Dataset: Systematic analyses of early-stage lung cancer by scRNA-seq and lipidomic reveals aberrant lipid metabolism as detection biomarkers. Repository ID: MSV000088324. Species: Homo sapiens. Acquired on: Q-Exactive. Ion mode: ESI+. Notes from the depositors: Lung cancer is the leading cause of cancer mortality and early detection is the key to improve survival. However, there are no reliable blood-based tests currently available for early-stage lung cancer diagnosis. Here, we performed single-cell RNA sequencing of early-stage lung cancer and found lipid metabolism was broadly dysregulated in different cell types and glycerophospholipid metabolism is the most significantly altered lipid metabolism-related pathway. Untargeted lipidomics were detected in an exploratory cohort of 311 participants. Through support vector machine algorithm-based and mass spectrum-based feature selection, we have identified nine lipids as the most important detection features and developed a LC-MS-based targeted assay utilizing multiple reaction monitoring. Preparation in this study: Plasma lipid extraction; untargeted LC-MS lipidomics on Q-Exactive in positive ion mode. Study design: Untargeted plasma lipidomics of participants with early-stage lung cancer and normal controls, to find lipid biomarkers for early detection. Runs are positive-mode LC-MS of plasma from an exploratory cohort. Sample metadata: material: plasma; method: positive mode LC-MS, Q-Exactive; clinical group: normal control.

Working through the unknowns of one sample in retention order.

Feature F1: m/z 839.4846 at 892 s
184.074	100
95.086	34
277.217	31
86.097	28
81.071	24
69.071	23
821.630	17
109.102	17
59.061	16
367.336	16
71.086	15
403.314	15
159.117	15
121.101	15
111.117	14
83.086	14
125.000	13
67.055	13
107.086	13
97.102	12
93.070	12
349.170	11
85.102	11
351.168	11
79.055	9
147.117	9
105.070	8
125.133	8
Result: Fragments with one fitting formula: 125.133 C9H17+, 111.117 C8H15+, 109.102 C8H13+, 107.086 C8H11+, 105.070 C8H9+, 97.102 C7H13+, 95.086 C7H11+, 93.070 C7H9+, 86.097 C5H12N+, 85.102 C6H13+, 83.086 C6H11+, 81.071 C6H9+, 79.055 C6H7+, 71.086 C5H11+, 69.071 C5H9+, 67.055 C5H7+, 59.061 C2H7N2+.

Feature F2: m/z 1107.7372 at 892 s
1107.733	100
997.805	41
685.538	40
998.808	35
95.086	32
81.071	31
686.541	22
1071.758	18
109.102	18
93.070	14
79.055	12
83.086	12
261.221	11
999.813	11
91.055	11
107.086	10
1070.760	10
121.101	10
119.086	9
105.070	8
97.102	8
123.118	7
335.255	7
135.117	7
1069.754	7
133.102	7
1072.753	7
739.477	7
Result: Fragments with one fitting formula: 135.117 C10H15+, 133.102 C10H13+, 123.118 C9H15+, 121.101 C9H13+, 109.102 C8H13+, 107.086 C8H11+, 105.070 C8H9+, 97.102 C7H13+, 95.086 C7H11+, 93.070 C7H9+, 91.055 C7H7+, 83.086 C6H11+, 81.071 C6H9+, 79.055 C6H7+.

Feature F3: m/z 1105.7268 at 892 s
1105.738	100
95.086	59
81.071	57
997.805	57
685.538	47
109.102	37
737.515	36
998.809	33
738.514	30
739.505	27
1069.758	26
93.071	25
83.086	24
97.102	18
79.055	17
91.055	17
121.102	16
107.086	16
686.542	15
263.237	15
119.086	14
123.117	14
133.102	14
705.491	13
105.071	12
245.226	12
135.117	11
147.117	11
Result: Losses from the precursor: HCl to 1069.758. Fragments with one fitting formula: 135.117 C10H15+, 133.102 C10H13+, 123.117 C9H15+, 121.102 C9H13+, 119.086 C9H11+, 109.102 C8H13+, 107.086 C8H11+, 105.071 C8H9+, 97.102 C7H13+, 95.086 C7H11+, 93.071 C7H9+, 91.055 C7H7+, 83.086 C6H11+, 81.071 C6H9+, 79.055 C6H7+.

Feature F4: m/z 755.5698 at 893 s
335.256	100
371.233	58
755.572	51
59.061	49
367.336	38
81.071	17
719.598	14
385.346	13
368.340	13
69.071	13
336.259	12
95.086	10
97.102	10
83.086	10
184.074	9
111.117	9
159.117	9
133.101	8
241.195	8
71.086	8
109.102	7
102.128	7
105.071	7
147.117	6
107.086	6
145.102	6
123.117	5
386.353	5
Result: Ranked ion formulas (unconfirmed): C42H80N2O7P+ 0.14. Losses from the precursor: HCl to 719.598. Fragments with one fitting formula: 147.117 C11H15+, 145.102 C11H13+, 123.117 C9H15+, 111.117 C8H15+, 109.102 C8H13+, 107.086 C8H11+, 105.071 C8H9+, 102.128 C6H16N+, 97.102 C7H13+, 95.086 C7H11+, 83.086 C6H11+, 81.071 C6H9+, 71.086 C5H11+, 69.071 C5H9+, 59.061 C2H7N2+.

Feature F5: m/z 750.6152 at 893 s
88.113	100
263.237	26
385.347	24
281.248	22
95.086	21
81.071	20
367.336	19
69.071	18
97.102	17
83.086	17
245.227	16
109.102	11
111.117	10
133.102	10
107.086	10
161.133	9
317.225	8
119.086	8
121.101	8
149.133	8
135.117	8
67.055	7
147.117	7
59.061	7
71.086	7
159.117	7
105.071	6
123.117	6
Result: Ranked ion formulas (unconfirmed): C45H85NO5P+ 0.21. Fragments with one fitting formula: 149.133 C11H17+, 133.102 C10H13+, 123.117 C9H15+, 121.101 C9H13+, 119.086 C9H11+, 111.117 C8H15+, 109.102 C8H13+, 107.086 C8H11+, 105.071 C8H9+, 97.102 C7H13+, 95.086 C7H11+, 88.113 C5H14N+, 83.086 C6H11+, 81.071 C6H9+, 71.086 C5H11+, 69.071 C5H9+, 67.055 C5H7+, 59.061 C2H7N2+.

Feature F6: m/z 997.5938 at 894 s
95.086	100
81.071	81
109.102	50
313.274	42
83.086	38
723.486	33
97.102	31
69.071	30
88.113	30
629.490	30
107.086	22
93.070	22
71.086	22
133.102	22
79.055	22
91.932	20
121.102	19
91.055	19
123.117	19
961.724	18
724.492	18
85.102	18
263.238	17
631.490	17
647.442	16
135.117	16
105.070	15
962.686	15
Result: Fragments with one fitting formula: 135.117 C10H15+, 133.102 C10H13+, 121.102 C9H13+, 109.102 C8H13+, 107.086 C8H11+, 105.070 C8H9+, 97.102 C7H13+, 95.086 C7H11+, 93.070 C7H9+, 91.055 C7H7+, 88.113 C5H14N+, 85.102 C6H13+, 83.086 C6H11+, 81.071 C6H9+, 79.055 C6H7+, 71.086 C5H11+, 69.071 C5H9+.

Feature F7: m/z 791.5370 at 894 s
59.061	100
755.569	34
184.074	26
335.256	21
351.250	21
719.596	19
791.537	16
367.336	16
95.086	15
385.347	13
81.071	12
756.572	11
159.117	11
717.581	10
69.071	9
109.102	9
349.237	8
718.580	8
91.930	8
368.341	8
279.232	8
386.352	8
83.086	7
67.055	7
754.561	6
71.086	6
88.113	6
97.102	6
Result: Fragments with one fitting formula: 109.102 C8H13+, 97.102 C7H13+, 95.086 C7H11+, 88.113 C5H14N+, 83.086 C6H11+, 81.071 C6H9+, 71.086 C5H11+, 69.071 C5H9+, 67.055 C5H7+, 59.061 C2H7N2+.

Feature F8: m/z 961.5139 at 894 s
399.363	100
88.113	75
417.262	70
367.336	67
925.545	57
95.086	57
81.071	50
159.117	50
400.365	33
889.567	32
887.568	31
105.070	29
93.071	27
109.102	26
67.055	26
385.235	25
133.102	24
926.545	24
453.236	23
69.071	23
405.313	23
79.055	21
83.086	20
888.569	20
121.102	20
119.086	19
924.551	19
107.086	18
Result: Losses from the precursor: HCl to 925.545. Fragments with one fitting formula: 133.102 C10H13+, 121.102 C9H13+, 119.086 C9H11+, 109.102 C8H13+, 107.086 C8H11+, 105.070 C8H9+, 95.086 C7H11+, 93.071 C7H9+, 88.113 C5H14N+, 83.086 C6H11+, 81.071 C6H9+, 79.055 C6H7+, 69.071 C5H9+, 67.055 C5H7+.

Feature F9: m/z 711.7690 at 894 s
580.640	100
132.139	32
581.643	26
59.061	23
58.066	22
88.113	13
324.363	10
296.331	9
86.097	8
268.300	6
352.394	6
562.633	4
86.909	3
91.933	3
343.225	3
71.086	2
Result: Fragments with one fitting formula: 132.139 C7H18NO+, 88.113 C5H14N+, 86.097 C5H12N+, 59.061 C2H7N2+, 58.066 C3H8N+.

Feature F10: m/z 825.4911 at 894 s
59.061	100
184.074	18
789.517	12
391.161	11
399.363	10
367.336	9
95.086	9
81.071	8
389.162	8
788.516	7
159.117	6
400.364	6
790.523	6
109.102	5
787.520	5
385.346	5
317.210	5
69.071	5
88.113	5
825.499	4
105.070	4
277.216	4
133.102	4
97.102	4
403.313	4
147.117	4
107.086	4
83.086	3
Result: Losses from the precursor: HCl to 789.517. Fragments with one fitting formula: 109.102 C8H13+, 95.086 C7H11+, 81.071 C6H9+, 59.061 C2H7N2+.

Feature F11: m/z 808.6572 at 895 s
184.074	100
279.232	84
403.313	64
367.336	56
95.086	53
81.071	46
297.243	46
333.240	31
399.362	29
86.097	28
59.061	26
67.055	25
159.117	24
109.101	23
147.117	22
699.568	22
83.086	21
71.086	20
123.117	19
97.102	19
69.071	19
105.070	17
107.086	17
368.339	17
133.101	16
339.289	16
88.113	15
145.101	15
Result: Fragments with one fitting formula: 147.117 C11H15+, 123.117 C9H15+, 109.101 C8H13+, 107.086 C8H11+, 105.070 C8H9+, 97.102 C7H13+, 95.086 C7H11+, 88.113 C5H14N+, 86.097 C5H12N+, 83.086 C6H11+, 81.071 C6H9+, 71.086 C5H11+, 69.071 C5H9+, 67.055 C5H7+, 59.061 C2H7N2+.

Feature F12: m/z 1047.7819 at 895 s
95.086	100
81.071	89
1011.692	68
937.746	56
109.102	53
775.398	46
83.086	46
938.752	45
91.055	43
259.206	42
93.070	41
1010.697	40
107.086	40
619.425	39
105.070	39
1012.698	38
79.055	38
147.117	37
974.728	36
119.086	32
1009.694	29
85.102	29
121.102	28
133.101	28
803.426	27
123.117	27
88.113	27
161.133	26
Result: Fragments with one fitting formula: 123.117 C9H15+, 121.102 C9H13+, 119.086 C9H11+, 109.102 C8H13+, 107.086 C8H11+, 105.070 C8H9+, 95.086 C7H11+, 93.070 C7H9+, 91.055 C7H7+, 88.113 C5H14N+, 85.102 C6H13+, 83.086 C6H11+, 81.071 C6H9+, 79.055 C6H7+.

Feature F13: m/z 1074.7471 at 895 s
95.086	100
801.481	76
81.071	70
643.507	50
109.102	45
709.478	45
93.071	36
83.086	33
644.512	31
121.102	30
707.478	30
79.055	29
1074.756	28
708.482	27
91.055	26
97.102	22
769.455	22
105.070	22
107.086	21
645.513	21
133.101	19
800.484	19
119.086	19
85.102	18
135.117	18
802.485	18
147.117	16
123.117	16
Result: Fragments with one fitting formula: 135.117 C10H15+, 133.101 C10H13+, 123.117 C9H15+, 121.102 C9H13+, 119.086 C9H11+, 109.102 C8H13+, 107.086 C8H11+, 105.070 C8H9+, 97.102 C7H13+, 95.086 C7H11+, 93.071 C7H9+, 91.055 C7H7+, 85.102 C6H13+, 83.086 C6H11+, 81.071 C6H9+, 79.055 C6H7+.

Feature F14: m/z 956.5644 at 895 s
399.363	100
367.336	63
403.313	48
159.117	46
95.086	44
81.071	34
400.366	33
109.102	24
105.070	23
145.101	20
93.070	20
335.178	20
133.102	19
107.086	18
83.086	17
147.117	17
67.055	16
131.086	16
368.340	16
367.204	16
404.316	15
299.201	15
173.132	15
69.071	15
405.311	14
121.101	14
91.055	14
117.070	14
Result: Fragments with one fitting formula: 147.117 C11H15+, 145.101 C11H13+, 133.102 C10H13+, 131.086 C10H11+, 121.101 C9H13+, 117.070 C9H9+, 109.102 C8H13+, 107.086 C8H11+, 105.070 C8H9+, 95.086 C7H11+, 93.070 C7H9+, 91.055 C7H7+, 83.086 C6H11+, 81.071 C6H9+, 69.071 C5H9+, 67.055 C5H7+.

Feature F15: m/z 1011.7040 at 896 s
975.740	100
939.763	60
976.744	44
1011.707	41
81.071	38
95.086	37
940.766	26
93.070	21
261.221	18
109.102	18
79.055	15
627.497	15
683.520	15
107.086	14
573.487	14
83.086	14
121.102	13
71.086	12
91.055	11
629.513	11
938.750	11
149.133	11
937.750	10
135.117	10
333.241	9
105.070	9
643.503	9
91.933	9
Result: Fragments with one fitting formula: 121.102 C9H13+, 109.102 C8H13+, 107.086 C8H11+, 105.070 C8H9+, 95.086 C7H11+, 93.070 C7H9+, 91.055 C7H7+, 83.086 C6H11+, 81.071 C6H9+, 79.055 C6H7+, 71.086 C5H11+.

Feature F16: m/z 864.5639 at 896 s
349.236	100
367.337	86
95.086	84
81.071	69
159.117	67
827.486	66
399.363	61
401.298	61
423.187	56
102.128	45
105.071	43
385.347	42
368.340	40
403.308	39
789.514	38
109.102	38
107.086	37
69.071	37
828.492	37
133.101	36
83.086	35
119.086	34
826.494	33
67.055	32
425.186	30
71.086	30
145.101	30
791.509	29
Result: Fragments with one fitting formula: 133.101 C10H13+, 119.086 C9H11+, 109.102 C8H13+, 107.086 C8H11+, 105.071 C8H9+, 102.128 C6H16N+, 95.086 C7H11+, 83.086 C6H11+, 81.071 C6H9+, 71.086 C5H11+, 69.071 C5H9+, 67.055 C5H7+.

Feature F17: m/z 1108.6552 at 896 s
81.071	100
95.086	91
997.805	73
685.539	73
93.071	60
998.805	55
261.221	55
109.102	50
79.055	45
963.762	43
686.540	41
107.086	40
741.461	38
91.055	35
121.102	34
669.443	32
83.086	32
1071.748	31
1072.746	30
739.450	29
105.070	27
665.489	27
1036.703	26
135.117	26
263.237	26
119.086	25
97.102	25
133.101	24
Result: Fragments with one fitting formula: 135.117 C10H15+, 121.102 C9H13+, 119.086 C9H11+, 109.102 C8H13+, 107.086 C8H11+, 105.070 C8H9+, 97.102 C7H13+, 95.086 C7H11+, 93.071 C7H9+, 91.055 C7H7+, 83.086 C6H11+, 81.071 C6H9+, 79.055 C6H7+.

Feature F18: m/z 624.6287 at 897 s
624.630	100	C40H82NO3+ precursor
340.358	83	C22H46NO+
311.295	73	C20H39O2+
88.076	17	C4H10NO+
102.092	14	C5H12NO+
312.298	12
341.361	11
57.071	10	C4H9+
71.086	9	C5H11+
70.066	8	C4H8N+
358.368	7	C22H48NO2+
341.306	6	C21H41O3+
85.102	5	C6H13+
607.566	4
95.086	3	C7H11+
83.086	3
81.070	3
109.101	2
69.070	2
88.112	2
67.055	2
91.932	2
97.101	2
Result: Tentatively 2-[2-hydroxyethyl(octadecyl)amino]ethyl octadecanoate, CCCCCCCCCCCCCCCCCCN(CCO)CCOC(=O)CCCCCCCCCCCCCCCCC or a related isomer (C40H81NO3, [M+H]+).
Candidates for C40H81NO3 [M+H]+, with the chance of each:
- 2-[2-hydroxyethyl(octadecyl)amino]ethyl octadecanoate, CCCCCCCCCCCCCCCCCCN(CCO)CCOC(=O)CCCCCCCCCCCCCCCCC 0.70
- none of these 0.30

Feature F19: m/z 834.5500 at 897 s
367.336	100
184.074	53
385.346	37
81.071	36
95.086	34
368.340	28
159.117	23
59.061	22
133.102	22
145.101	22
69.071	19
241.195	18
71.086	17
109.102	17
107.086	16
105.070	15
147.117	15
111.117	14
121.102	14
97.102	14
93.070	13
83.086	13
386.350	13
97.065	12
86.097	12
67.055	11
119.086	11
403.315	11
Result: Fragments with one fitting formula: 147.117 C11H15+, 133.102 C10H13+, 121.102 C9H13+, 119.086 C9H11+, 111.117 C8H15+, 109.102 C8H13+, 107.086 C8H11+, 105.070 C8H9+, 97.102 C7H13+, 95.086 C7H11+, 93.070 C7H9+, 86.097 C5H12N+, 83.086 C6H11+, 81.071 C6H9+, 71.086 C5H11+, 69.071 C5H9+, 67.055 C5H7+, 59.061 C2H7N2+.
